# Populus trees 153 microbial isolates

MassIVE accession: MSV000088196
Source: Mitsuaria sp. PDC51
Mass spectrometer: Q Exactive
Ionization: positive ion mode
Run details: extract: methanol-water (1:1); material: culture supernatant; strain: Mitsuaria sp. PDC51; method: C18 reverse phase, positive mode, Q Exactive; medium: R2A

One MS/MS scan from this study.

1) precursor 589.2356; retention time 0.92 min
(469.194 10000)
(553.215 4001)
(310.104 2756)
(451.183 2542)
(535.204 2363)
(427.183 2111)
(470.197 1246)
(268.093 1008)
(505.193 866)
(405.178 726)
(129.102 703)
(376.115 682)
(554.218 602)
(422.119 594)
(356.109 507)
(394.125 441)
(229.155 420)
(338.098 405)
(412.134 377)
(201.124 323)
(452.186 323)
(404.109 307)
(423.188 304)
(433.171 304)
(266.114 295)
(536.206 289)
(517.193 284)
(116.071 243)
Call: Neutral losses: 2 H2O to 553.215, 3 H2O to 535.204, C6H10O5 to 427.183. Ranked ion formulas (unconfirmed): C24H37N4O13+ 0.37. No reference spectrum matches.
